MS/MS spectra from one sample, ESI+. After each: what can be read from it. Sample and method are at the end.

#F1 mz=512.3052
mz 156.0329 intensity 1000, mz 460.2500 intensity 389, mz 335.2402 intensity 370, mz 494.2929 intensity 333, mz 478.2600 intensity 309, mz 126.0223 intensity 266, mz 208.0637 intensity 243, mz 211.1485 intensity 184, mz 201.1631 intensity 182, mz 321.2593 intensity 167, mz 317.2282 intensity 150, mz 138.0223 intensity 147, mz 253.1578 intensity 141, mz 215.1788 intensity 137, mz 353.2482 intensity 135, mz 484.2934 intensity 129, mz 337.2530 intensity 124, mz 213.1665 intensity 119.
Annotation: Best ion formula, uncertain: C27H46NO6S+. Estimated probability 0.90. Retention 289 s.
Candidates, with the chance of each: CC(CCC(=O)NC(CO)CS(=O)(=O)O)C1CCC2C3CCC4CC(O)CCC4(C)C3CC(O)C12C as [M+H-H2O]+: 0.20; CC(CCC(=O)NC(CO)CS(=O)(=O)O)C1CCC2C3C(O)CC4CC(O)CCC4(C)C3CCC12C as [M+H-H2O]+ (in silico): 0.10; CC(CCC(=O)NC(CO)CS(=O)(=O)O)C1CCC2C3CCC4CC(=O)CCC4(C)C3CCC12C as [M+H]+: 0.10; CC(CCC(=O)N1CC(S(=O)(=O)O)C1)C1CCC2C3CCC4CC(O)CCC4(C)C3CC(O)C12C as [M+H]+: 0.04; not listed: 0.56
Peak assignments: 126.0223: C2H8NO3S+; 138.0223: C3H8NO3S+; 156.0329: C3H10NO4S+; 201.1631: C15H21+; 208.0637: C7H14NO4S+; 211.1485: C16H19+; 213.1665: C13H25S+; 215.1788: C16H23+; 253.1578: C18H21O+; 335.2402: C21H35OS+ (loss of C6H11NO5); 337.2530: C24H33O+ (loss of C3H13NO5S); 353.2482: C24H33O2+ (loss of C3H13NO4S); 460.2500: C26H38NO4S+ (loss of CH8O2); 494.2929: C27H44NO5S+ (loss of H2O)

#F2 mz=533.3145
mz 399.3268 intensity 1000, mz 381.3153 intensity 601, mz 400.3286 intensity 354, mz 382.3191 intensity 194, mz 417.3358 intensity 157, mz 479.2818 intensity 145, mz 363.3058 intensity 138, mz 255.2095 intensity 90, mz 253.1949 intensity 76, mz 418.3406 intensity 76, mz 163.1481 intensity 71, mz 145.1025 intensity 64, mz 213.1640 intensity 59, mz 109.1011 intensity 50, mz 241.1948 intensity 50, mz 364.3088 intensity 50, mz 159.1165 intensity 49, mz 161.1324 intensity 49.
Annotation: Composition C27H49O8S+; not identified further. Retention 329 s.

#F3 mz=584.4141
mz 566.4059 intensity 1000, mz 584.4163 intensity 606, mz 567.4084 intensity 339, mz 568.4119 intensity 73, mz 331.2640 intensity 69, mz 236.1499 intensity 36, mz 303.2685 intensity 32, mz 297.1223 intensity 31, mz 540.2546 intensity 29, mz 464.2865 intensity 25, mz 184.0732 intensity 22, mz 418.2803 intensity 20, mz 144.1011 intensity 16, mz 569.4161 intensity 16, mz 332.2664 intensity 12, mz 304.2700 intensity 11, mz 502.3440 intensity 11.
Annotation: Likely formula C32H57NO8 ([M+H]+, ion C32H58NO8+). Estimated probability 0.74. Retention 317 s.
Peak assignments: 331.2640: C22H35O2+; 566.4059: C32H56NO7+ (loss of H2O); 584.4163: C32H58NO8+ (precursor)

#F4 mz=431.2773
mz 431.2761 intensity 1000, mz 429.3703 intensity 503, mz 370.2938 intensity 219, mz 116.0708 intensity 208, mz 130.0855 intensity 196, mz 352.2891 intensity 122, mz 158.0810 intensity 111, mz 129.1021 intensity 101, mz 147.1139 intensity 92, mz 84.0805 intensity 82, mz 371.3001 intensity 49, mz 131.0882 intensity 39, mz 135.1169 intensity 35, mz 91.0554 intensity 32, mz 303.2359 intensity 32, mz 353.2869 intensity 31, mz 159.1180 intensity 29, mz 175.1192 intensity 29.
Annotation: Small ions: 158.0810 C7H12NO3+, 135.1169 C10H15+, 129.1021 C6H13N2O+, 116.0708 C5H10NO2+, 84.0805 C5H10N+. Retention 330 s.

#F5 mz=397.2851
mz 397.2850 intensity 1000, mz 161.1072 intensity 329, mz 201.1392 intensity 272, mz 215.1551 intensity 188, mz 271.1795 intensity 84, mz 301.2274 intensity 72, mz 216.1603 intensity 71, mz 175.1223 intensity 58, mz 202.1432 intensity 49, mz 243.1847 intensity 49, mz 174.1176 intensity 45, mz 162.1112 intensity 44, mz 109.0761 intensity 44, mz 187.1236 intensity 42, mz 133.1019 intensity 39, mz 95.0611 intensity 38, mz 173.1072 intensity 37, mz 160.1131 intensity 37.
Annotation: Best ion formula, uncertain: C25H37N2O2+. Estimated probability 0.54. Retention 321 s.
Peak assignments: 95.0611: C5H7N2+; 109.0761: C6H9N2+; 133.1019: C10H13+; 161.1072: C10H13N2+; 173.1072: C11H13N2+; 175.1223: C11H15N2+; 187.1236: C12H15N2+; 201.1392: C13H17N2+ (loss of C12H20O2); 215.1551: C14H19N2+ (loss of C11H18O2); 243.1847: C16H23N2+ (loss of C9H14O2); 271.1795: C17H23N2O+ (loss of C8H14O); 301.2274: C19H29N2O+ (loss of C6H8O); 397.2850: C25H37N2O2+ (precursor)

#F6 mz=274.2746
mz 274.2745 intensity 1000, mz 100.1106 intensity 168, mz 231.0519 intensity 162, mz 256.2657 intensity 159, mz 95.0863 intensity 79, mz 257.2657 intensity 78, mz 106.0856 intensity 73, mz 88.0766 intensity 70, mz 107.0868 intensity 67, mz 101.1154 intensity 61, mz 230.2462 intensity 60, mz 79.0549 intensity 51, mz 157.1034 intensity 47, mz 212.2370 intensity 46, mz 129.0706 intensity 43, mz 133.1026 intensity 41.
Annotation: Best ion formula, uncertain: C16H36NO2+. Retention 313 s.

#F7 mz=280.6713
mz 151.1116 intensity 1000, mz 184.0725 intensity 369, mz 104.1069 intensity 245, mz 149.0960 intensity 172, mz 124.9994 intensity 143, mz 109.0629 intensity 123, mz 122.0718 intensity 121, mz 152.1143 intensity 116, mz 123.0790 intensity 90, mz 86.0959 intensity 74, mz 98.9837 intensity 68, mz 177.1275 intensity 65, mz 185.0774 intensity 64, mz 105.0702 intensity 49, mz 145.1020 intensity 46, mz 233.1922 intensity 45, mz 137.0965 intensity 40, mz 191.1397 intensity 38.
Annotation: No annotation. Retention 323 s.

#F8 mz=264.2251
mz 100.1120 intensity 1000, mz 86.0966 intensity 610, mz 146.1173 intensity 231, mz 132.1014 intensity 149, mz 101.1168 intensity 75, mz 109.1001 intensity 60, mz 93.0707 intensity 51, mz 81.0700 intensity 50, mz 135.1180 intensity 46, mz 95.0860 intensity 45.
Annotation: Unknown. Retention 300 s.

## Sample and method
Source: Kyphosus
Mass spectrometer: maXis
Material: gut digesta
Method: polar C18, ESI positive, DDA, maXis HD
Extract: 50% MeOH/H2O
Gut section: midgut
Title: Fishgut Samples from Kona June 2019
